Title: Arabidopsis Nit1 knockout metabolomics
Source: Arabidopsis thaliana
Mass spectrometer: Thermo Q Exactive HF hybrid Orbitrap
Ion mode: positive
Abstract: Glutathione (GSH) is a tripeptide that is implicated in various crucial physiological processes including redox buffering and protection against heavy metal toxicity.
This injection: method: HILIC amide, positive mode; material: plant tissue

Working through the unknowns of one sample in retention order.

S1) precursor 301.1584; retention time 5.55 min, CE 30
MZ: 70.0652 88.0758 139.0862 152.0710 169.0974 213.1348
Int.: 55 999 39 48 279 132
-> Candidate ion formulas, none certain: C14H25N2O3S+ (score 0.85, explains 71%). If right, neutral C14H24N2O3S, [M+H]+. If C14H25N2O3S+: main product ions: 169.0974 C8H13N2O2+, 152.0710 C8H10NO2+, 88.0758 C4H10NO+, 70.0652 C4H8N+. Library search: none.

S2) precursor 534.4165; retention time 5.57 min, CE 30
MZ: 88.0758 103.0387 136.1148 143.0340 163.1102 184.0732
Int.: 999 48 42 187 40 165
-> Candidate ion formulas, none certain: C32H56NO5+ (score 0.72, explains 84%). If C32H56NO5+: peaks explained: 143.0340 C6H7O4+, 103.0387 C4H7O3+, 88.0758 C4H10NO+. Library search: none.

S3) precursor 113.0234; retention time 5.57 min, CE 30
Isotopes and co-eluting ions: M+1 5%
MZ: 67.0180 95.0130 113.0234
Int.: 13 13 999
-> Likely formula C5H4O3 ([M+H]+, ion C5H5O3+). Confidence 0.96.
Candidates for C5H4O3 [M+H]+, with the chance of each: 3-Hydroxy-4H-pyran-4-one, O=c1ccocc1O: 9% | 3-hydroxy-2H-pyran-2-one, O=c1occcc1O: 4% | 5-hydroxypyran-2-one, O=c1ccc(O)co1: 4% | other: 83%
Fragment ions: 67.0180: C4H3O+ (loss of CH2O2) | 95.0130: C5H3O2+ (loss of H2O) | 113.0234: C5H5O3+ (precursor)

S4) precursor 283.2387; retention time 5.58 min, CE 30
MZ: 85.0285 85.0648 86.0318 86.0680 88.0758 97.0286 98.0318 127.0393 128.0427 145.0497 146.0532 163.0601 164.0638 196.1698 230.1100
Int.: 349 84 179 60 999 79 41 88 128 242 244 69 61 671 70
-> Low-mass fragments fit 97.0286 C5H5O2+, 88.0758 C4H10NO+, 85.0648 C5H9O+, 85.0285 C4H5O2+. Candidate ion formulas, none certain: C16H31N2O2+ (score 0.12, explains 47%). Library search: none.

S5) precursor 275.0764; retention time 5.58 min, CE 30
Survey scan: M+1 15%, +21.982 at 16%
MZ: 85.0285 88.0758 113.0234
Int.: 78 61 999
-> Tentatively Erigeroside, O=c1ccocc1OC1OC(CO)C(O)C(O)C1O or a related isomer (C11H14O8, [M+H]+). Class: Organooxygen compounds. Confidence 0.54.
Candidates for C11H14O8 [M+H]+, with the chance of each: Erigeroside, O=c1ccocc1OC1OC(CO)C(O)C(O)C1O: 54% | other: 46%
Fragment ions: 85.0285: C4H5O2+ | 113.0234: C5H5O3+

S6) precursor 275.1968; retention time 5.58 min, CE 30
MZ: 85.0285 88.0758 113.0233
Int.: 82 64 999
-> Candidate ion formulas, none certain: C13H27N2O4+ (score 0.89, explains 100%). If right, neutral C13H26N2O4, [M+H]+. If C13H27N2O4+: main product ions: 113.0233 C5H5O3+, 88.0758 C4H10NO+, 85.0285 C4H5O2+. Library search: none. The spectrum may be mixed.

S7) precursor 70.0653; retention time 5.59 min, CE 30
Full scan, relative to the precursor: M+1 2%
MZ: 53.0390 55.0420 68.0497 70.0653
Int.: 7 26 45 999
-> Composition C4H8N+; not identified further.

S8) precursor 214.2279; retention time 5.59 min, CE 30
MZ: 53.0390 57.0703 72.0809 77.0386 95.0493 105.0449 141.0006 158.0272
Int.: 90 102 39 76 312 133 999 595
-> Low-mass fragments fit 57.0703 C4H9+. No confident formula. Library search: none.

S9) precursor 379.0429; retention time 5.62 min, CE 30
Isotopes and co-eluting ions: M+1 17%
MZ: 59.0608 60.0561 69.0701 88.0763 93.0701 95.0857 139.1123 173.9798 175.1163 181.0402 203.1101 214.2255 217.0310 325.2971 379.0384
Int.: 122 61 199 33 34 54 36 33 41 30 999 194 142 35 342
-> Composition C15H16KO9+; not identified further. This ion alone may not settle the call. Much of the strong signal is not assigned to this ion.

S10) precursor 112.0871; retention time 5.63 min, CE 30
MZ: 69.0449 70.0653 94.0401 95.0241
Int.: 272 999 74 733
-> Likely formula C5H9N3 ([M+H]+, ion C5H10N3+). Confidence 0.85.
Candidates for C5H9N3 [M+H]+, with the chance of each: 2,5-dihydropyrrole-1-carboximidamide, N=C(N)N1CC=CC1: 9% | 6-methyl-4,5-dihydropyrimidin-2-amine, CC1=NC(N)=NCC1: 7% | other: 84%
Fragment ions: 69.0449: C3H5N2+ (loss of C2H5N) | 70.0653: C4H8N+ (loss of CH2N2)

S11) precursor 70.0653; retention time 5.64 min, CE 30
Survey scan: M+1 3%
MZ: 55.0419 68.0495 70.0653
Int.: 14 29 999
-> Composition C4H8N+; not identified further.

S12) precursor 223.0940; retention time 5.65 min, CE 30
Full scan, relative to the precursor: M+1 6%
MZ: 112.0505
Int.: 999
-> Composition C8H11N6O2+; not identified further. A better scan would help confirm this. Confidence 0.96.
Fragment ions: 112.0505: C4H6N3O+

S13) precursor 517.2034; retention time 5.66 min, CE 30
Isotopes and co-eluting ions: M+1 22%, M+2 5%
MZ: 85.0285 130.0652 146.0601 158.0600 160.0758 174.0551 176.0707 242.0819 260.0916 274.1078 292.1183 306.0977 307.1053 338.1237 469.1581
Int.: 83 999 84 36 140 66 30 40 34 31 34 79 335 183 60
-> Tentatively O=C(O)Cc1cn(C2OC(CO)C(O)C(O)C2OC2OC(CO)C(O)C(O)C2O)c2ccccc12 or a related isomer (C22H29NO12, [M+NH4]+). Confidence 0.68.
Fragment ions: 85.0285: C4H5O2+ | 130.0652: C9H8N+ | 146.0601: C9H8NO+ | 160.0758: C10H10NO+ | 174.0551: C10H8NO2+ | 306.0977: C15H16NO6+ | 307.1053: C15H17NO6+• | 338.1237: C16H20NO7+

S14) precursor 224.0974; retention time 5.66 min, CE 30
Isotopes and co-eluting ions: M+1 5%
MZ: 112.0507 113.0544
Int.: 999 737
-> Composition C8H11N6O2+; not identified further. The selected precursor is its M+1 isotope peak. Confidence 0.96.

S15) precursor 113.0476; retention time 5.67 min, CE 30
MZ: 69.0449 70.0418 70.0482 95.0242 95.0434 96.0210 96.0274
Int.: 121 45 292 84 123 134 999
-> Low-mass fragments fit 69.0449 C3H5N2+. No confident formula. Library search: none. The spectrum may be mixed.

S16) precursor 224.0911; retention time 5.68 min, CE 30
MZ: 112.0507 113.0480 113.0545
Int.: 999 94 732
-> Best ion formula, uncertain: C11H14NO4+. This ion alone may not settle the call. The spectrum may be mixed.
